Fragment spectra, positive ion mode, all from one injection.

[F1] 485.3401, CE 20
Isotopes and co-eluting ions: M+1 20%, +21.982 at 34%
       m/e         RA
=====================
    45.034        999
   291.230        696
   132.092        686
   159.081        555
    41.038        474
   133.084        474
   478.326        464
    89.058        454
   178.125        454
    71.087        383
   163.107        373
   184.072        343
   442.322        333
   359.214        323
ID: Small ions: 89.058 C4H9O2+, 45.034 C2H5O+, 41.038 C3H5+. Possible markers: 89.058 (polyethylene glycol unit). No formula scored well. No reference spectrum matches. Elutes at 921 s.

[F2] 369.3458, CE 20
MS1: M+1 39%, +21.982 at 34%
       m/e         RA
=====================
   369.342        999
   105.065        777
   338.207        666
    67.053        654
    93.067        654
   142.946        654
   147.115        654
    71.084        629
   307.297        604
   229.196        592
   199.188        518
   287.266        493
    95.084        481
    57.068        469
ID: Small ions: 71.084 C5H11+, 57.068 C4H9+. No formula scored well. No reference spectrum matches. Elutes at 921 s.

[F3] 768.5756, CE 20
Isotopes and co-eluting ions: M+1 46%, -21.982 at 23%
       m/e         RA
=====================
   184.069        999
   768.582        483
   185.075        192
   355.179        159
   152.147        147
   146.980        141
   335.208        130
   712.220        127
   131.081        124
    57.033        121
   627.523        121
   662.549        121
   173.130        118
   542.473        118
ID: Ion formula probably C44H83NO7P+. A better scan would help confirm this. Elutes at 921 s.

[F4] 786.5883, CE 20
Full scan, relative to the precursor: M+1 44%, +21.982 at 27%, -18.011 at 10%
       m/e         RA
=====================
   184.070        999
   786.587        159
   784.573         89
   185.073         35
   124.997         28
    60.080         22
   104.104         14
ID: Ion formula probably C44H85NO8P+. A better scan would help confirm this. (p = 0.83). Elutes at 921 s.
Assigned peaks: 184.070: C5H15NO4P+

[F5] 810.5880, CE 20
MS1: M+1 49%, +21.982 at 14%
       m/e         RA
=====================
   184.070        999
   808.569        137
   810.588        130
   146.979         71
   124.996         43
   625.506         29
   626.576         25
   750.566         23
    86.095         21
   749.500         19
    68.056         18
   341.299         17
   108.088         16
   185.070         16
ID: Ion C46H85NO8P+, likely [M+H]+ of C46H84NO8P; structure open. Class: Glycerophospholipids. A better scan would help confirm this. (p = 0.86). Elutes at 921 s.
Assigned peaks: 810.588: precursor; 184.070: C5H15NO4P+

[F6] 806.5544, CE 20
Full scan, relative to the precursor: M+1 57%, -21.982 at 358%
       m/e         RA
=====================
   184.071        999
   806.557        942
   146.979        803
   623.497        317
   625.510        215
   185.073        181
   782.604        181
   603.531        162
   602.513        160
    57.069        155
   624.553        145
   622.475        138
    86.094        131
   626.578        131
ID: Tentatively the lipid PC 38:6 (C46H80NO8P, [M+H]+). A better scan would help confirm this. (p = 0.62). Elutes at 921 s.
Assigned peaks: 806.557: precursor; 603.531: C39H71O4+; 602.513: C38H68NO4+; 184.071: C5H15NO4P+; 86.094: C5H12N+; 57.069: C4H9+

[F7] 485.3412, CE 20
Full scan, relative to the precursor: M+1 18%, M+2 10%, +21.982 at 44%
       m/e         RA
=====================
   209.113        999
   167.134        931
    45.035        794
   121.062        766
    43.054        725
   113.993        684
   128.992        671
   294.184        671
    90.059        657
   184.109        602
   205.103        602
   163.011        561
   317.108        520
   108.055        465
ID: Small ions: 45.035 C2H5O+, 43.054 C3H7+. No formula scored well. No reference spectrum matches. Elutes at 921 s.

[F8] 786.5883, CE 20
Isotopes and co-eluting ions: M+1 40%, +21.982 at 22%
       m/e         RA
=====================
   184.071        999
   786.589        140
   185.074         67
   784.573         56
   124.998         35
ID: Composition C44H85NO8P+; not identified further. Class: Glycerophospholipids. A better scan would help confirm this. (p = 0.96). Elutes at 922 s.
Assigned peaks: 786.589: precursor; 184.071: C5H15NO4P+

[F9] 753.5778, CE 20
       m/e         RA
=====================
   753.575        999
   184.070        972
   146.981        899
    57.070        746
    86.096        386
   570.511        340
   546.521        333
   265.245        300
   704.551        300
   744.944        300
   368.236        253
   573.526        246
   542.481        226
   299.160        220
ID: Composition C41H83N2NaO6P+; not identified further. Class: Sphingolipids. This ion alone may not settle the call. (p = 0.92) The spectrum may be mixed. Elutes at 922 s.
Assigned peaks: 86.096: C5H12N+; 57.070: C4H9+

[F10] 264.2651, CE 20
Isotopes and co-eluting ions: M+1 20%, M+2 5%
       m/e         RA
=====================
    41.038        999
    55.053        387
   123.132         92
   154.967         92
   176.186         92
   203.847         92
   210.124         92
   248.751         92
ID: Small ions: 55.053 C4H7+, 41.038 C3H5+. Candidate ion formulas, none certain: C18H34N+ (47% of fragment height). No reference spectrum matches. Elutes at 922 s.

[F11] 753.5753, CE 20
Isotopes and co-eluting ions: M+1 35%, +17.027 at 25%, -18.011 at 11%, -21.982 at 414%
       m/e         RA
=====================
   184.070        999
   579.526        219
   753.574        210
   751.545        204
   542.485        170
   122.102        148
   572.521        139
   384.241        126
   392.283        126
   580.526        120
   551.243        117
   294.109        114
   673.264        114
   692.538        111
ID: Composition C41H83N2NaO6P+; not identified further. This ion alone may not settle the call. Elutes at 922 s.

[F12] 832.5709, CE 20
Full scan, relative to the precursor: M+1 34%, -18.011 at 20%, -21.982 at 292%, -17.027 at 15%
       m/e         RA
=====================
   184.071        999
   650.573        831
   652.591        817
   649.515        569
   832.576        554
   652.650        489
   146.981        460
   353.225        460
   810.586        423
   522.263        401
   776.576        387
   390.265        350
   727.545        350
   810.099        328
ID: Ion formula probably C46H84NNaO8P+. This ion alone may not settle the call. (p = 0.84). Elutes at 923 s.
Assigned peaks: 832.576: precursor; 390.265: C23H36NO4+; 146.981: C2H5NaO4P+

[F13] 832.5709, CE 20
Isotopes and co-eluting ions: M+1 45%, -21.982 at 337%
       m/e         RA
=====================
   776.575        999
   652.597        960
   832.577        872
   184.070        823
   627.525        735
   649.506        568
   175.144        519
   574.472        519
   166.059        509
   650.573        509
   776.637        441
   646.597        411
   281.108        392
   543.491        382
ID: Probably PC 38:4, C46H84NO8P, as [M+Na]+. This ion alone may not settle the call. (p = 0.73). Elutes at 923 s.

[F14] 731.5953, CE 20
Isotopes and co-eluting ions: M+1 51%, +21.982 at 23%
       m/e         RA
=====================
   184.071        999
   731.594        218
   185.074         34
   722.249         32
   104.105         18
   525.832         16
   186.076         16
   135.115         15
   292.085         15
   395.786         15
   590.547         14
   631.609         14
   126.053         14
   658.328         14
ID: Ion formula probably C41H84N2O6P+. Class: Sphingolipids. A better scan would help confirm this. (p = 0.90). Elutes at 923 s.
Assigned peaks: 731.594: precursor; 184.071: C5H15NO4P+

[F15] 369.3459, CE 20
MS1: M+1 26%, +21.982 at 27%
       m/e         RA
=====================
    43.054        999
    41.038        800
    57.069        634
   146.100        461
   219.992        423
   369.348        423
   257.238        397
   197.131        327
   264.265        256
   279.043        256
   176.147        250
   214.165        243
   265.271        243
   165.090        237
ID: Small ions: 57.069 C4H9+, 43.054 C3H7+, 41.038 C3H5+. Candidate ion formulas, none certain: C27H45+ (32% of fragment height); C22H45N2O2+ (54% of fragment height). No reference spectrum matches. Elutes at 923 s.

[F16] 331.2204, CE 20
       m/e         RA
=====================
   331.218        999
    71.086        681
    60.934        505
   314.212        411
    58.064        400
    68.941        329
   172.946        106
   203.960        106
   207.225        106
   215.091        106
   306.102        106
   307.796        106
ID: Small ions: 71.086 C5H11+, 58.064 C3H8N+. No formula scored well. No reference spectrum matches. Elutes at 924 s.

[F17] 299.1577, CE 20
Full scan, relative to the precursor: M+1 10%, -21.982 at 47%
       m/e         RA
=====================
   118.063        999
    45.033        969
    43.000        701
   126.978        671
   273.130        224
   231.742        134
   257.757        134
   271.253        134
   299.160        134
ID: Ion formula probably C17H24NaO3+. This ion alone may not settle the call. (p = 0.69). Elutes at 924 s.
Assigned peaks: 299.160: precursor; 45.033: C2H5O+

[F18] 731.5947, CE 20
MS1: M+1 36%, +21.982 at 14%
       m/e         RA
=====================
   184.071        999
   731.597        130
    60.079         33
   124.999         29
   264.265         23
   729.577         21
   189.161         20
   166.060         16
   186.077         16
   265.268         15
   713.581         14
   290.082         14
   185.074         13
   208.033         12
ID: Ion formula probably C41H84N2O6P+. Class: Sphingolipids. A better scan would help confirm this. (p = 0.89). Elutes at 924 s.
Assigned peaks: 731.597: precursor; 184.071: C5H15NO4P+

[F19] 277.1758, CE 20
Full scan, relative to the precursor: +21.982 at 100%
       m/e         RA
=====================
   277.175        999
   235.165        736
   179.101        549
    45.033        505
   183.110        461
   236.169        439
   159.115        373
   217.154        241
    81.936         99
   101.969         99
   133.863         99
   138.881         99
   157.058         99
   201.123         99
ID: Ion formula probably C17H25O3+. A better scan would help confirm this. Elutes at 924 s.

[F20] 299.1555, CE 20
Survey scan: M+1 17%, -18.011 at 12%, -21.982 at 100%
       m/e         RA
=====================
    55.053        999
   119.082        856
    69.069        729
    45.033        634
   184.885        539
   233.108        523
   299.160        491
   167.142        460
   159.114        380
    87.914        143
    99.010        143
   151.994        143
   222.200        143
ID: Small ions: 69.069 C5H9+, 55.053 C4H7+, 45.033 C2H5O+. No formula scored well. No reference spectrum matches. Elutes at 924 s.

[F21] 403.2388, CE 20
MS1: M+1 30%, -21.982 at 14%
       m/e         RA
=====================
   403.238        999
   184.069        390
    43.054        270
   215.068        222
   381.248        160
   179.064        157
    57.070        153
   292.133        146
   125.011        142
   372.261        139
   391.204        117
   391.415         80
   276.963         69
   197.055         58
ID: Small ions: 57.070 C4H9+, 43.054 C3H7+. No formula scored well. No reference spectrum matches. Elutes at 924 s.

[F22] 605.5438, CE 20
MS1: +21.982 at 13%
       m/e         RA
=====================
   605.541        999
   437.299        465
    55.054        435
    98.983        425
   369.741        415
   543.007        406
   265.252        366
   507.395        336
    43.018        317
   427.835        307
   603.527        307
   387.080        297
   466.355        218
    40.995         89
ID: Small ions: 55.054 C4H7+, 43.018 C2H3O+. No formula scored well. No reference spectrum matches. Elutes at 924 s.

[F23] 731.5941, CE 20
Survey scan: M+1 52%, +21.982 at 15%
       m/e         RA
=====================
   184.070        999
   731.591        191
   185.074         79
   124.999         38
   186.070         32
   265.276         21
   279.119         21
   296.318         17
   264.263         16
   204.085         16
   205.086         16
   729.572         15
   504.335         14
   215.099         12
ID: Composition C41H84N2O6P+; not identified further. Class: Sphingolipids. A better scan would help confirm this. (p = 0.91). Elutes at 925 s.
Assigned peaks: 184.070: C5H15NO4P+

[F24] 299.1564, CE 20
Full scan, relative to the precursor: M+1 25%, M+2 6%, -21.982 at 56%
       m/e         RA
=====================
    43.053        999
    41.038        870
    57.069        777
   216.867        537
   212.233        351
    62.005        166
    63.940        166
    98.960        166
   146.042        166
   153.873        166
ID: Ion formula probably C17H24NaO3+. This ion alone may not settle the call. (p = 0.61). Elutes at 925 s.
Assigned peaks: 57.069: C4H9+; 43.053: C3H7+; 41.038: C3H5+

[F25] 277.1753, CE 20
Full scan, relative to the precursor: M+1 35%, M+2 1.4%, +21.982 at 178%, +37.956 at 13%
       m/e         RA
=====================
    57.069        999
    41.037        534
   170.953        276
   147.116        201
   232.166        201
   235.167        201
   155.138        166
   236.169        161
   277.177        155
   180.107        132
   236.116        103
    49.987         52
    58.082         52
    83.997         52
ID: Ion formula probably C17H25O3+. A better scan would help confirm this. (p = 0.70). Elutes at 925 s.
Assigned peaks: 277.177: precursor; 235.167: C15H23O2+; 147.116: C11H15+; 57.069: C4H9+; 41.037: C3H5+

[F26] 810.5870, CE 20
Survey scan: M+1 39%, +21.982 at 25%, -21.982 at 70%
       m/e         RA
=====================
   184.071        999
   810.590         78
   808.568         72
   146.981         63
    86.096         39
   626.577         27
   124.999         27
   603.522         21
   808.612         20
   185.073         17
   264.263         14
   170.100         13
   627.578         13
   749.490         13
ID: Ion C46H85NO8P+, likely [M+H]+ of C46H84NO8P; structure open. Class: Glycerophospholipids. A better scan would help confirm this. (p = 0.86). Elutes at 925 s.
Assigned peaks: 810.590: precursor; 184.071: C5H15NO4P+

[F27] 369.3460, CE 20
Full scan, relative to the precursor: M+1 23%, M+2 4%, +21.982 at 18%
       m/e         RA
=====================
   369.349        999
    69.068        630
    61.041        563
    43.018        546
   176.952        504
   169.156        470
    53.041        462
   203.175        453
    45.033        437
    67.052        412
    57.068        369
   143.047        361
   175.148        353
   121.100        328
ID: Small ions: 69.068 C5H9+, 57.068 C4H9+, 45.033 C2H5O+, 43.018 C2H3O+. Candidate ion formulas, none certain: C22H45N2O2+ (61% of fragment height). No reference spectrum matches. Elutes at 925 s.

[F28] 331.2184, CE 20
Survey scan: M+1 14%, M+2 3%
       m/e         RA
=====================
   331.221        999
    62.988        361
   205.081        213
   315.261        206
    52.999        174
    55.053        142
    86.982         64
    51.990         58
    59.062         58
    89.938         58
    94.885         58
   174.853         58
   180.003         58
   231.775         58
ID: Small ions: 59.062 C2H7N2+, 55.053 C4H7+. No formula scored well. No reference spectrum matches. Elutes at 926 s.

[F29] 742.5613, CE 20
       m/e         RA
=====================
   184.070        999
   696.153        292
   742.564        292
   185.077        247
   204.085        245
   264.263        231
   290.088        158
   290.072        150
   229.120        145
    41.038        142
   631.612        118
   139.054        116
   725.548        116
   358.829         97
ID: Tentatively the lipid PC O-34:3 (C42H80NO7P, [M+H]+). A better scan would help confirm this. (p = 0.66) The spectrum may be mixed. Elutes at 926 s.
Assigned peaks: 742.564: precursor; 725.548: C42H78O7P+; 184.070: C5H15NO4P+; 139.054: C11H7+; 41.038: C3H5+

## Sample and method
Sample origin: Homo sapiens
Mass spectrometer: Bruker TIMS tof MS
Preparation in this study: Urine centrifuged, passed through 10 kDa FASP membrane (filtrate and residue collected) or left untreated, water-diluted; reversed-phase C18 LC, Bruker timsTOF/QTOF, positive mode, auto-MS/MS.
This injection: material: urine; extract: FASP filtrate; sample source: Urine; factor: Metabolite peak Area; chromatography: Reversed phase; Bruker Intensity Solo 1.8 C18-2 (2.1 × 100 mm 1.8 μm 90 Å)
Study: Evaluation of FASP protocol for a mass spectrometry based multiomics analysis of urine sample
